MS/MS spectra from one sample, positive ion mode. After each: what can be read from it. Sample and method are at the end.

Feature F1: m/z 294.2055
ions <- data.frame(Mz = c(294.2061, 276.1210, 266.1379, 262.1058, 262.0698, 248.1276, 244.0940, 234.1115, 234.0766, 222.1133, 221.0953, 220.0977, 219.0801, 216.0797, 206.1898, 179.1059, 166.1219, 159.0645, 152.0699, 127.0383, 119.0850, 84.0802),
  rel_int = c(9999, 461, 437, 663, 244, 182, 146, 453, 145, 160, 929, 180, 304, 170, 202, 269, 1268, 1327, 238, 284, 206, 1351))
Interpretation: Best ion formula, uncertain: C17H28NO3+. Eluted at 5.2 min.

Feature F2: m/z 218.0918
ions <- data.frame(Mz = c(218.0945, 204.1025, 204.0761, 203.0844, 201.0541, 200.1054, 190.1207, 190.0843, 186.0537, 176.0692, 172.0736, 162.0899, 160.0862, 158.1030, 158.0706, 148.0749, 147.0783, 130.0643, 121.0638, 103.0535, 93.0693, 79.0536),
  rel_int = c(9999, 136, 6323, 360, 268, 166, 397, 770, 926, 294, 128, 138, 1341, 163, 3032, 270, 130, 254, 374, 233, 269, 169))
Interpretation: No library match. Formula candidates: C11H12N3O2+ (74% of fragment height). Top candidate: [M+H]+ of C11H11N3O2. Under C11H12N3O2+: peaks explained: 204.0761 C10H10N3O2+, 176.0692 C10H10NO2+, 160.0862 C9H10N3+, 158.0706 C9H8N3+, 148.0749 C9H10NO+, 130.0643 C9H8N+, 121.0638 C8H9O+, 93.0693 C7H9+. Mass differences fit C2H4O2 to 158.0706. Eluted at 5.4 min.

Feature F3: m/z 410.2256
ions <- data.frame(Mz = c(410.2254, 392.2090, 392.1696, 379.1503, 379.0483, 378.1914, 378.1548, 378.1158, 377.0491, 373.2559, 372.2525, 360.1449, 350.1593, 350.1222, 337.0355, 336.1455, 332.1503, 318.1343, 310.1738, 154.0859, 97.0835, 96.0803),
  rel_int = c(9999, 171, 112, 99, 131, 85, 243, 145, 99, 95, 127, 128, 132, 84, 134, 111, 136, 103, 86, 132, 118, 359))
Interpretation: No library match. No formula scored well. Low-mass fragments fit 154.0859 C8H12NO2+, 96.0803 C6H10N+. Eluted at 5.4 min.

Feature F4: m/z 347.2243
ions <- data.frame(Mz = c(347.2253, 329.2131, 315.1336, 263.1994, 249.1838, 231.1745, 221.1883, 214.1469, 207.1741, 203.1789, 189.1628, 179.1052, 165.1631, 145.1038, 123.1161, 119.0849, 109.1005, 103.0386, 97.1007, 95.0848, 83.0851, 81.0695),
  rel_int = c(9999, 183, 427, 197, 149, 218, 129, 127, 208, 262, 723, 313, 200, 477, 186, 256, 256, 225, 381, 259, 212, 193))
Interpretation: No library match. No formula scored well. Mass differences fit H2O to 329.2131. Low-mass fragments fit 165.1631 C12H21+, 123.1161 C9H15+, 119.0849 C9H11+, 109.1005 C8H13+, 103.0386 C4H7O3+, 97.1007 C7H13+, 95.0848 C7H11+, 83.0851 C6H11+, 81.0695 C6H9+. Eluted at 5.5 min.

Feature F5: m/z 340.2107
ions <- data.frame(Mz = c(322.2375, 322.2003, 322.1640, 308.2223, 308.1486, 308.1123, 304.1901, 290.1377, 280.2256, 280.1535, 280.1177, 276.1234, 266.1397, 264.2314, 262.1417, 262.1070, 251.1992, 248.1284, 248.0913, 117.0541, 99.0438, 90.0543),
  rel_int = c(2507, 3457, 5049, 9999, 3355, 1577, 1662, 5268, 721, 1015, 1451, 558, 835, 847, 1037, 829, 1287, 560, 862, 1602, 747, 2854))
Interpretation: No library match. No formula scored well. Mass differences fit H2O to 322.2003, 2 H2O to 304.1901. Low-mass fragments fit 117.0541 C5H9O3+, 99.0438 C5H7O2+, 90.0543 C3H8NO2+. Eluted at 5.6 min.

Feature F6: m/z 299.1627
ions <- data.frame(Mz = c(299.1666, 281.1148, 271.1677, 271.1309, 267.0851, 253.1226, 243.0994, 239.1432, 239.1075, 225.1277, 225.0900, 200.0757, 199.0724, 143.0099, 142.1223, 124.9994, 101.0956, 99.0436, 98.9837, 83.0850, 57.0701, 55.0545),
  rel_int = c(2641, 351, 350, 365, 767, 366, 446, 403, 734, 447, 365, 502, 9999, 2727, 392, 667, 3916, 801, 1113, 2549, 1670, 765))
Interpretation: Best ion formula, uncertain: C19H23O3+. This spectrum alone may not be enough to confirm it. Eluted at 5.7 min.

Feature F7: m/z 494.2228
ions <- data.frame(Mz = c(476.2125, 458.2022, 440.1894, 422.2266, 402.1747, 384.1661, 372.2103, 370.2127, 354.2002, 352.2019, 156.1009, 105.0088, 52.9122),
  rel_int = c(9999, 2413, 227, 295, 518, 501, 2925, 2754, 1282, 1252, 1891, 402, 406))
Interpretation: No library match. No formula scored well. Mass differences fit H2O to 476.2125, 2 H2O to 458.2022. Low-mass fragments fit 156.1009 C8H14NO2+. Eluted at 5.7 min.

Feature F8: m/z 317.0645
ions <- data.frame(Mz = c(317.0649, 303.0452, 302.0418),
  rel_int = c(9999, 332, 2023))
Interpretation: Ion formula C16H13O7+; adduct and structure open. Eluted at 5.8 min.

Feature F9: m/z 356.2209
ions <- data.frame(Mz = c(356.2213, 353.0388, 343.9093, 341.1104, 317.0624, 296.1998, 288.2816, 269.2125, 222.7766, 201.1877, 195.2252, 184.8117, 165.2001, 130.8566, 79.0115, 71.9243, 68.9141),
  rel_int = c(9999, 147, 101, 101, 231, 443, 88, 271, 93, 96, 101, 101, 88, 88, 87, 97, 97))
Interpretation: Best ion formula, uncertain: C22H30NO3+. Eluted at 5.8 min.

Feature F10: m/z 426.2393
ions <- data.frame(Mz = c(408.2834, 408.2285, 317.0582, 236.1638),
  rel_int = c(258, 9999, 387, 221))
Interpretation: [M+H]+ of C23H36ClNO4, probably CC(=CCC1CCCC2(CCCC2C(C)C=CC(O)C=C(Cl)CCO)N1)C(=O)O. Likely class: Azaspirodecane derivatives. Eluted at 5.8 min.
Peaks: 408.2285 C23H35ClNO3+
Structure candidates for C23H36ClNO4 [M+H]+, most likely first: 70% CC(=CCC1CCCC2(CCCC2C(C)C=CC(O)C=C(Cl)CCO)N1)C(=O)O; 30% not listed

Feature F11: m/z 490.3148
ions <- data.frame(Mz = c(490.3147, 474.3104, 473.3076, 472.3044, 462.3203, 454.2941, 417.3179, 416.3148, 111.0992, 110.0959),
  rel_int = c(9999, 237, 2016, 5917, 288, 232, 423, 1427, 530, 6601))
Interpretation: Best ion formula, uncertain: C28H44NO6+. Eluted at 6.1 min.
Peaks: 110.0959 C7H12N+; 416.3148 C26H42NO3+; 462.3203 C27H44NO5+; 472.3044 C28H42NO5+; 490.3147 C28H44NO6+ precursor
Structure candidates for C28H43NO6 [M+H]+, most likely first: 18% Borrelidin, CC1CC(C)CC(C)C(O)C(C#N)=CC=CCC(C2CCCC2C(=O)O)OC(=O)CC(O)C(C)C1; 82% not listed

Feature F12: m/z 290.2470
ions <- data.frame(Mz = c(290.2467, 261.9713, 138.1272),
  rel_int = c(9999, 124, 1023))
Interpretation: Ion formula C19H32NO+; adduct and structure open. A better scan would help confirm this. Eluted at 6.2 min.
Peaks: 138.1272 C9H16N+; 290.2467 C19H32NO+ precursor

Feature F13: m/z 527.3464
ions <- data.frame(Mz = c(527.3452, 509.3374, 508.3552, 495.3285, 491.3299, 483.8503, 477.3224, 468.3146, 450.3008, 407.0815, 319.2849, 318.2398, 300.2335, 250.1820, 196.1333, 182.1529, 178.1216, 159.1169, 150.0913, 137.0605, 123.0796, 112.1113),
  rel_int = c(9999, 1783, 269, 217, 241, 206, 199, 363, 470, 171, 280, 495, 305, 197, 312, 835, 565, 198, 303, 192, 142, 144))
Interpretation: Best ion formula, uncertain: C31H47N2O5+. Eluted at 6.2 min.

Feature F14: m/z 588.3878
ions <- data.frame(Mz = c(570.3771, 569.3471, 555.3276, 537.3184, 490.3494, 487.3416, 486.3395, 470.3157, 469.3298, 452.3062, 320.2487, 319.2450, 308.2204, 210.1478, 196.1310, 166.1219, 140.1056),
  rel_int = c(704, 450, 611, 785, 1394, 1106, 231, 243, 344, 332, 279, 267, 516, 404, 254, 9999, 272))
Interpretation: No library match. Formula candidates: C34H54NO7+ (76% of fragment height). Under C34H54NO7+: assigned ions: 570.3771 C34H52NO6+, 490.3494 C29H48NO5+, 308.2204 C18H30NO3+, 210.1478 C12H20NO2+, 166.1219 C10H16NO+. Eluted at 6.2 min.

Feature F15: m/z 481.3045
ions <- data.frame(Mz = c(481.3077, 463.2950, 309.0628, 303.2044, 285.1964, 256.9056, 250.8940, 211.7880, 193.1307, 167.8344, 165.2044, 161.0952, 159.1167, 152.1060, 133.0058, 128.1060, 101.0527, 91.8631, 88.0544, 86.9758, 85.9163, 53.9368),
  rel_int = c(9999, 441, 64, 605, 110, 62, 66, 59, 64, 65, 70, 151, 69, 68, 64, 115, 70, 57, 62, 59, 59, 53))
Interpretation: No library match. No formula scored well. Low-mass fragments fit 152.1060 C9H14NO+, 128.1060 C7H14NO+. Eluted at 6.2 min.

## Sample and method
Acquired on: Q Exactive
Run details: run type: standard
Title: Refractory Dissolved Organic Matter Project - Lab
Keywords: dissolved organic matter
